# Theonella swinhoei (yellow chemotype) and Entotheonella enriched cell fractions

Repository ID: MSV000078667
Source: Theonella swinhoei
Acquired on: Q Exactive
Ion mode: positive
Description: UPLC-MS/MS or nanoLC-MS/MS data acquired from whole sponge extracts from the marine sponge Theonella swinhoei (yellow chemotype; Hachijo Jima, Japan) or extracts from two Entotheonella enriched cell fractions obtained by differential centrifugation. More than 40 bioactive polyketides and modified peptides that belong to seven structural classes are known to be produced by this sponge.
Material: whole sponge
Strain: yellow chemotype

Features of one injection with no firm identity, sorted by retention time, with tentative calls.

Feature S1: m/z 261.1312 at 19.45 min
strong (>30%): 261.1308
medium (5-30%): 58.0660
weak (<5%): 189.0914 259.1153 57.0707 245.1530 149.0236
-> Fragments with one fitting formula: 58.0660 C3H8N+, 57.0707 C4H9+. No confident formula. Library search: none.

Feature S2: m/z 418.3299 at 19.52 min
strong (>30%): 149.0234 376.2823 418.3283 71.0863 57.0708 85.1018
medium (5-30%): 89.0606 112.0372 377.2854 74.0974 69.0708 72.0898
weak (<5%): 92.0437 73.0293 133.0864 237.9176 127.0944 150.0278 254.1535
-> Best ion formula, uncertain: C24H45NNaO3+. Confidence 0.69.
Peak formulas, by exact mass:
418.3283 = C24H45NNaO3+ (precursor)
376.2823 = C21H39NNaO3+ (loss of C3H6)
112.0372 = C3H7NNaO2+
85.1018 = C6H13+
74.0974 = C4H12N+
73.0293 = C3H5O2+
71.0863 = C5H11+
69.0708 = C5H9+
57.0708 = C4H9+
Structure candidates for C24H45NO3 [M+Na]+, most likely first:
propan-2-yl 2-[methyl-[(Z)-octadec-9-enoyl]amino]acetate, CCCCCCCCC=CCCCCCCCC(=O)N(C)CC(=O)OC(C)C 0.12
propan-2-yl (2S)-2-[[(Z)-octadec-9-enoyl]amino]propanoate, CCCCCCCCC=CCCCCCCCC(=O)NC(C)C(=O)OC(C)C 0.10
something else 0.78

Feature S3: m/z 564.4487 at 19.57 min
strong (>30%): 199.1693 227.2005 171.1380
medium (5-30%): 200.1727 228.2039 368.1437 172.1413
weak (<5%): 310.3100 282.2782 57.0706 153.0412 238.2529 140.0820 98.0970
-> Best ion formula, uncertain: C30H62NO8+. Confidence 0.78.
Peak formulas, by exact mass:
227.2005 = C14H27O2+
199.1693 = C12H23O2+
171.1380 = C10H19O2+
Structure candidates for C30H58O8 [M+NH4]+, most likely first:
CCCCCCCCCCCC(=O)OCCOCCOCCOCCOCCOC(=O)C(CC)CCCC 0.04
CCCCCCCCCC(=O)OCCOCCOCCOCCOCCOC(=O)CCCCCCCCC 0.03
CCCCCCCCCCCC(=O)OCCOCCOCCOCCOCCOC(=O)CCCCCCC 0.03
something else 0.90

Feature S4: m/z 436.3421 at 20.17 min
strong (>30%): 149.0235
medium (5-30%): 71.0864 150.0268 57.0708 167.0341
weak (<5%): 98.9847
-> C26H46NO4+; most likely C26H42O4 as [M+NH4]+. No structure assigned. Likely class: Benzene and substituted derivatives. Confidence 0.92.
Peak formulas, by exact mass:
167.0341 = C8H7O4+
149.0235 = C8H5O3+
71.0864 = C5H11+
57.0708 = C4H9+
Structure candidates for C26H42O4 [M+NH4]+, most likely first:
Dinonyl phthalate, CCCCCCCCCOC(=O)c1ccccc1C(=O)OCCCCCCCCC 0.11
Octyl decyl phthalate, CCCCCCCCCCOC(=O)c1ccccc1C(=O)OCCCCCCCC 0.05
1-O-heptyl 2-O-undecyl benzene-1,2-dicarboxylate, CCCCCCCCCCCOC(=O)c1ccccc1C(=O)OCCCCCCC 0.04
bis(2-ethylheptyl) benzene-1,2-dicarboxylate, CCCCCC(CC)COC(=O)c1ccccc1C(=O)OCC(CC)CCCCC 0.03
something else 0.77

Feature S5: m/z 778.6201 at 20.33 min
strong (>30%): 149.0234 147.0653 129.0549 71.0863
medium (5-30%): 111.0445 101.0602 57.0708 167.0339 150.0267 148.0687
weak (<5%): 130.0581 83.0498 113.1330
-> Fragments with one fitting formula: 129.0549 C6H9O3+, 111.0445 C6H7O2+, 101.0602 C5H9O2+, 71.0863 C5H11+, 57.0708 C4H9+. No confident formula. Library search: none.

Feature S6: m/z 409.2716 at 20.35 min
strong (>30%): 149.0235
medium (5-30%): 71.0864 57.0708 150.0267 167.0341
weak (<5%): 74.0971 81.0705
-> Ion formula C22H42KO4+; adduct and structure open. This ion alone may not settle the call.

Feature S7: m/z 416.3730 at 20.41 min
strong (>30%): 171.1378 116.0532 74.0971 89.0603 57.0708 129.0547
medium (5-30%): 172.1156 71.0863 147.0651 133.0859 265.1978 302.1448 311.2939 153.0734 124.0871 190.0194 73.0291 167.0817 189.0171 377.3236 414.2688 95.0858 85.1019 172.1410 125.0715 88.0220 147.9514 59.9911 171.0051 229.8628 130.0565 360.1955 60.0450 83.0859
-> Best ion formula, uncertain: C24H50NO4+. A better scan would help confirm this. Confidence 0.83.
Peak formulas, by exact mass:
171.1378 = C10H19O2+
147.0651 = C6H11O4+
129.0547 = C6H9O3+
95.0858 = C7H11+
85.1019 = C6H13+
83.0859 = C6H11+
73.0291 = C3H5O2+
71.0863 = C5H11+
57.0708 = C4H9+

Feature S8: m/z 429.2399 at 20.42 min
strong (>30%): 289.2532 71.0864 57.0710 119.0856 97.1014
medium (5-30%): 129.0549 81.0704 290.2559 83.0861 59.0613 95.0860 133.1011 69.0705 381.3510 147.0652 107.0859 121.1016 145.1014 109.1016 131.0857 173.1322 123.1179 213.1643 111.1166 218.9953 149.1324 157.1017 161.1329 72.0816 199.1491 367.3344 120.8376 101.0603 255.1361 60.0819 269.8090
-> Fragments with one fitting formula: 161.1329 C12H17+, 157.1017 C12H13+, 149.1324 C11H17+, 145.1014 C11H13+, 133.1011 C10H13+, 131.0857 C10H11+, 129.0549 C6H9O3+, 123.1179 C9H15+, 121.1016 C9H13+, 119.0856 C9H11+, 111.1166 C8H15+, 109.1016 C8H13+, 107.0859 C8H11+, 101.0603 C5H9O2+, 97.1014 C7H13+, 95.0860 C7H11+, 83.0861 C6H11+, 81.0704 C6H9+, 72.0816 C4H10N+, 71.0864 C5H11+, 69.0705 C5H9+, 59.0613 C2H7N2+. No confident formula. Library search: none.

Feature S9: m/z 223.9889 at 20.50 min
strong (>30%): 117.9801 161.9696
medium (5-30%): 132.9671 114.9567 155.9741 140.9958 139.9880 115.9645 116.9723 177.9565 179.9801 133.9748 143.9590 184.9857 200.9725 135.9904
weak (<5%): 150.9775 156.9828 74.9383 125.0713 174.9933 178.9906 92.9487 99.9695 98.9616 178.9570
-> Reads as inorganic or metal-containing ion. Confidence 0.80.

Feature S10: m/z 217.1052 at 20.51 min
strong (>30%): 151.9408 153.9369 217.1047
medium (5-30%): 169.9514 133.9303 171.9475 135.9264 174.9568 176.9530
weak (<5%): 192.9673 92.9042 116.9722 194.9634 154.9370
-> Reads as inorganic or metal-containing ion. Confidence 0.80.

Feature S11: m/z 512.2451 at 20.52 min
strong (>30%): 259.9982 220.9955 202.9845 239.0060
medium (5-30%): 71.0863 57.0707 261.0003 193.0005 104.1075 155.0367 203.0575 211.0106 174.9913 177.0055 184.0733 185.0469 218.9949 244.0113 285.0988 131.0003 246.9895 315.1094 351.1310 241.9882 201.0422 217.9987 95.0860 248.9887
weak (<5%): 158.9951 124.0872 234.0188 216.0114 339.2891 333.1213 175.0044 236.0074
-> Fragments with one fitting formula: 104.1075 C5H14NO+, 95.0860 C7H11+, 71.0863 C5H11+, 57.0707 C4H9+. Commonly read as 104.1075 (choline), though other structures fit. No confident formula. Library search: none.

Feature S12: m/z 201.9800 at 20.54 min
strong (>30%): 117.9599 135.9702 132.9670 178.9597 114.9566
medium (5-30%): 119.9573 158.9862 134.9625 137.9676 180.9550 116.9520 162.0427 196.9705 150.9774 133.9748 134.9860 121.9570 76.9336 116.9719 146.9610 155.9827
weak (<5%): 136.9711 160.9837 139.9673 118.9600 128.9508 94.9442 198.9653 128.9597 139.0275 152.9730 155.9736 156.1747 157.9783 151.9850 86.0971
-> Reads as inorganic or metal-containing ion. Confidence 0.80.

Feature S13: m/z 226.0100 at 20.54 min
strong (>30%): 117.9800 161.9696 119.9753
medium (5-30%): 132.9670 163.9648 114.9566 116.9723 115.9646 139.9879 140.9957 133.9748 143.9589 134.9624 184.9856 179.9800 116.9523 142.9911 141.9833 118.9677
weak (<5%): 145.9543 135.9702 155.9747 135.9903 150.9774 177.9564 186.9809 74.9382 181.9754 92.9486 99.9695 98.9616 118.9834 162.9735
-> Reads as inorganic or metal-containing ion. Confidence 0.80.

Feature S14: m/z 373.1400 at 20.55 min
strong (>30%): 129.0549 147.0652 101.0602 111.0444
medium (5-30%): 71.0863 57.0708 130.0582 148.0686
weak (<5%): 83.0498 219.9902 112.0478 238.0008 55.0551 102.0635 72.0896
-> Fragments with one fitting formula: 129.0549 C6H9O3+, 111.0444 C6H7O2+, 101.0602 C5H9O2+, 71.0863 C5H11+, 57.0708 C4H9+. No confident formula. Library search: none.

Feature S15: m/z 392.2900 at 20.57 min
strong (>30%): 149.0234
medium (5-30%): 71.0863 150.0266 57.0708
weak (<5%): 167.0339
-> Fragments with one fitting formula: 71.0863 C5H11+, 57.0708 C4H9+. No confident formula. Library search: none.

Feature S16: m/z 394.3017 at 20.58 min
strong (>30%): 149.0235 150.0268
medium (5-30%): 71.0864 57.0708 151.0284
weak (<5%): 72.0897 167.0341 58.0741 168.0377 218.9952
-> Ion formula C22H42NaO4+; adduct and structure open. What was isolated is the M+1 isotope of that ion.
